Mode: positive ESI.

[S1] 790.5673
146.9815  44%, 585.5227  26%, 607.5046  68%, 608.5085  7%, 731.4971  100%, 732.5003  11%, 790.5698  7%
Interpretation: Likely formula C44H82NO7P ([M+Na]+, ion C44H82NNaO7P+). Likely class: Glycerophospholipids. Estimated probability 0.75. Elutes at 19.7 min.
Peaks: 146.9815 C2H5NaO4P+; 585.5227 C39H69O3+; 731.4971 C41H73NaO7P+; 790.5698 precursor

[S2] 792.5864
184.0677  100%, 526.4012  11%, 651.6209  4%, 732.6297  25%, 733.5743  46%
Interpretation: Ion formula probably C46H83NO7P+. Some main peaks are unassigned, so the spectrum may be mixed. Elutes at 19.6 min.

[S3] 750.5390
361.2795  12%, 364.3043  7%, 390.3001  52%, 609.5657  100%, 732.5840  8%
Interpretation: Ion formula C43H77NO7P+; adduct and structure open. A better scan would help confirm this. Elutes at 19.8 min.

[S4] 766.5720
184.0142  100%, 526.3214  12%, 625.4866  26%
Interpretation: Ion formula probably C44H81NO7P+. A better scan would help confirm this. Estimated probability 0.55. Elutes at 19.3 min.

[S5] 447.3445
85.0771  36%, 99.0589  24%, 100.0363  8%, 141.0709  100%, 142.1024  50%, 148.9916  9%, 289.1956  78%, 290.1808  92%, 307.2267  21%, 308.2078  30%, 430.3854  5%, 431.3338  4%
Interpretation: Ion formula probably C28H47O4+. A better scan would help confirm this. Some main peaks are unassigned, so the spectrum may be mixed. Elutes at 17.5 min.

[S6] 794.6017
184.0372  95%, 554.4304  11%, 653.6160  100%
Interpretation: Ion formula probably C46H85NO7P+. Likely class: Glycerophospholipids. Estimated probability 0.66. Elutes at 20.8 min.
Peaks: 184.0372 C4H11NO5P+; 554.4304 C32H61NO4P+

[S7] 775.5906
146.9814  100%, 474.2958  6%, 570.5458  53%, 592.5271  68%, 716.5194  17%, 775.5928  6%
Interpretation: Ion formula probably C42H84N2O8P+. A better scan would help confirm this. Estimated probability 0.68. Elutes at 19.1 min.
Peaks: 474.2958 C24H45NO6P+; 592.5271 C37H70NO4+; 716.5194 C39H75NO8P+; 775.5928 precursor

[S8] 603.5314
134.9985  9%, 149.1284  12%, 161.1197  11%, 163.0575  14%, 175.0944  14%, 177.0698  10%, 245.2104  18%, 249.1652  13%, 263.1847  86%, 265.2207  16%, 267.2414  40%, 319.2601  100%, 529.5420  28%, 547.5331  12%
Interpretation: Ion formula probably C39H71O4+. A better scan would help confirm this. Elutes at 16.8 min.

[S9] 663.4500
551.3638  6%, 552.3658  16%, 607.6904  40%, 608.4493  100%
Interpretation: Ion formula C42H64O4P+; adduct and structure open. A better scan would help confirm this. Some main peaks are unassigned, so the spectrum may be mixed. Elutes at 20.9 min.

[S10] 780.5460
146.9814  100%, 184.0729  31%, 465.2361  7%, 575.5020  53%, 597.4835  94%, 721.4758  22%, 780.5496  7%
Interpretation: Likely formula C42H80NO8P ([M+Na]+, ion C42H80NNaO8P+). Likely class: Glycerophospholipids. Estimated probability 0.83. Elutes at 18.8 min.
Peaks: 146.9814 C2H5NaO4P+; 465.2361 C23H39NaO6P+; 575.5020 C37H67O4+; 721.4758 C39H71NaO8P+; 780.5496 precursor

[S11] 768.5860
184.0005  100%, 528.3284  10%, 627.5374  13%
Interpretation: Probably PC O-36:4, C44H83NO7P, as [M]+. Estimated probability 0.78. Elutes at 20.2 min.
Peaks: 184.0005 C3H7NO6P+

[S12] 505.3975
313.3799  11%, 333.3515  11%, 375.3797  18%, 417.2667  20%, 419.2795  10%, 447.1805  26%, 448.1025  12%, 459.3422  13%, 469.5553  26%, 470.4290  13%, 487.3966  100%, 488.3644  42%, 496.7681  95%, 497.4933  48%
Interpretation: Ion formula probably C30H53N2O4+. A better scan would help confirm this. Some main peaks are unassigned, so the spectrum may be mixed. Elutes at 17.5 min.

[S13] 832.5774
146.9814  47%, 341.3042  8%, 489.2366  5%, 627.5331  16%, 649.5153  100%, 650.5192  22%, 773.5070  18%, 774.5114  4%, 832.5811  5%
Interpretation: Tentatively the lipid PC 38:4 (C46H84NO8P, [M+Na]+). Estimated probability 0.50. Elutes at 20.4 min.
Peaks: 146.9814 C2H5NaO4P+; 341.3042 C21H41O3+; 489.2366 C25H39NaO6P+; 627.5331 C41H71O4+; 773.5070 C43H75NaO8P+; 832.5811 precursor

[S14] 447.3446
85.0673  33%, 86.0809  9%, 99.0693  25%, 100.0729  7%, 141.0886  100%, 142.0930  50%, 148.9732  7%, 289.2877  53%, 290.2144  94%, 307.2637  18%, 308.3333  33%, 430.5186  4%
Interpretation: Ion formula probably C28H47O4+. Some main peaks are unassigned, so the spectrum may be mixed. Elutes at 18.2 min.

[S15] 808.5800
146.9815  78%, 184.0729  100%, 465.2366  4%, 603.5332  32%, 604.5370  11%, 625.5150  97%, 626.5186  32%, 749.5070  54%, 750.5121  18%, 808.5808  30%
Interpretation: Ion formula probably C44H84NNaO8P+. Likely class: Glycerophospholipids. A better scan would help confirm this. Estimated probability 0.70. Elutes at 20.8 min.
Peaks: 146.9815 C2H5NaO4P+; 465.2366 C23H39NaO6P+; 603.5332 C39H71O4+; 749.5070 C41H75NaO8P+; 808.5808 precursor

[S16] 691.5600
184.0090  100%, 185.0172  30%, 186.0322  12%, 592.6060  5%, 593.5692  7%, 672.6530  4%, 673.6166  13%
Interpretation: Reads as inorganic or metal-containing ion. A better scan would help confirm this. Estimated probability 0.78. Elutes at 16.8 min.

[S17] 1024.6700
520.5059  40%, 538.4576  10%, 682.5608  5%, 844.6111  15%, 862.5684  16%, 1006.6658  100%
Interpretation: Tentatively iGb3Cer d18:1/16:0, CCCCCCCCCCCCCC=CC(O)C(COC1OC(CO)C(OC2OC(CO)C(O)C(OC3OC(CO)C(O)C(O)C3O)C2O)C(O)C1O)NC(=O)CCCCCCCCCCCCCCC or a related isomer (C52H97NO18, [M+H]+). Likely class: Sphingolipids. Estimated probability 0.52. Elutes at 17.5 min.
Chance of each structure for C52H97NO18 [M+H]+: CCCCCCCCCCCCCC=CC(O)C(COC1OC(CO)C(OC2OC(CO)C(OC3OC(CO)C(O)C(O)C3O)C(O)C2O)C(O)C1O)NC(=O)CCCCCCCCCCCCCCC, p=0.27; iGb3Cer d18:1/16:0, CCCCCCCCCCCCCC=CC(O)C(COC1OC(CO)C(OC2OC(CO)C(O)C(OC3OC(CO)C(O)C(O)C3O)C2O)C(O)C1O)NC(=O)CCCCCCCCCCCCCCC, p=0.07; CCCCCCCCCCCCCC=CC(O)C(COC1OC(COC2OC(COC3OC(CO)C(O)C(O)C3O)C(O)C(O)C2O)C(O)C(O)C1O)NC(=O)CCCCCCCCCCCCCCC, p=0.04; none of these, p=0.62
Peaks: 682.5608 C40H76NO7+; 844.6111 C46H86NO12+; 862.5684 C41H84NO17+; 1006.6658 C52H96NO17+

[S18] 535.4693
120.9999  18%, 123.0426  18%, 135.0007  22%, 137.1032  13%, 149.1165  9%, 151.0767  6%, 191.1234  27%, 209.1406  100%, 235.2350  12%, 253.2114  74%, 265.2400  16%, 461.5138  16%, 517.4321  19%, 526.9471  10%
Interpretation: Ion formula C34H63O4+; adduct and structure open. A better scan would help confirm this. Elutes at 17.8 min.

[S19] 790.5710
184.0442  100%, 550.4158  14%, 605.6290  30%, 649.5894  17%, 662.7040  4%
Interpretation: Ion formula probably C46H81NO7P+. A better scan would help confirm this. Elutes at 18.9 min.

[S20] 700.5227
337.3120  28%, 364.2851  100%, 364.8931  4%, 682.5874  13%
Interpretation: Ion formula probably C39H75NO7P+. A better scan would help confirm this. Elutes at 20.2 min.

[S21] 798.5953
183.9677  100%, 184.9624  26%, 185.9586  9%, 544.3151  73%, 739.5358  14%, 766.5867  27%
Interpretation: Ion formula probably C45H85NO8P+. A better scan would help confirm this. Elutes at 19.1 min.

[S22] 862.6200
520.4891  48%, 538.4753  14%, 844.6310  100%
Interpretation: Ion formula C46H88NO13+; adduct and structure open. A better scan would help confirm this. Some main peaks are unassigned, so the spectrum may be mixed. Elutes at 18.0 min.

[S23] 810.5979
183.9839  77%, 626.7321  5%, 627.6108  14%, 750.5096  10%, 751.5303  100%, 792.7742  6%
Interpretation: Ion formula probably C46H85NO8P+. A better scan would help confirm this. Elutes at 20.6 min.

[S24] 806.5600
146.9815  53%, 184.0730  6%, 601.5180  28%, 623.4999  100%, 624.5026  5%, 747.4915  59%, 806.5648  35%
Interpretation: Ion formula probably C44H82NNaO8P+. Likely class: Glycerophospholipids. Estimated probability 0.74. Elutes at 18.9 min.
Peaks: 146.9815 C2H5NaO4P+; 601.5180 C39H69O4+; 747.4915 C41H73NaO8P+; 806.5648 precursor

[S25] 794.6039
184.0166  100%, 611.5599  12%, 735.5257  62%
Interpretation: Ion formula probably C46H85NO7P+. A better scan would help confirm this. Elutes at 19.7 min.

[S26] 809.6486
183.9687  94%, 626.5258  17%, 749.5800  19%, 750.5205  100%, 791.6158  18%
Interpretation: Ion formula probably C47H90N2O6P+. A better scan would help confirm this. Elutes at 20.9 min.

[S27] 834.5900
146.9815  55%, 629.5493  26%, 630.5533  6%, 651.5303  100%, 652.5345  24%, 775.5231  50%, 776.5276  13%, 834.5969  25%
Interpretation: Ion formula probably C46H86NNaO8P+. Likely class: Glycerophospholipids. Estimated probability 0.59. Elutes at 21.1 min.
Peaks: 146.9815 C2H5NaO4P+; 629.5493 C41H73O4+; 775.5231 C43H77NaO8P+; 834.5969 precursor

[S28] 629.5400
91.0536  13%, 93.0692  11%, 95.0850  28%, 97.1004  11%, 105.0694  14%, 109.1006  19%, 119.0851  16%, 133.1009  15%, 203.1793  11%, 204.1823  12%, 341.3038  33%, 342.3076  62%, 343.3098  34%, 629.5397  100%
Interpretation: Fragments with one fitting formula: 133.1009 C10H13+, 119.0851 C9H11+, 109.1006 C8H13+, 105.0694 C8H9+, 97.1004 C7H13+, 95.0850 C7H11+, 93.0692 C7H9+, 91.0536 C7H7+. Elutes at 16.7 min.

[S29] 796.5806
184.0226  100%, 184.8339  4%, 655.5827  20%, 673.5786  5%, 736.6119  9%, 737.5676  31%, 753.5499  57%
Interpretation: Ion formula probably C45H83NO8P+. Likely class: Glycerophospholipids. Estimated probability 0.80. Elutes at 19.6 min.
Peaks: 184.0226 C7H6NO5+; 737.5676 C43H80NO6P+•

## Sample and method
Sample origin: Homo sapiens
Mass spectrometer: LTQ Velos ETD
Study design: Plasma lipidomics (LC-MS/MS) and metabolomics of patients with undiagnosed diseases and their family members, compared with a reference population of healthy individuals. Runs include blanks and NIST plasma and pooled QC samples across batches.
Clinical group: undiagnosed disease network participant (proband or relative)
Material: blood plasma
Method: LC-MS/MS lipidomics, positive mode
Project: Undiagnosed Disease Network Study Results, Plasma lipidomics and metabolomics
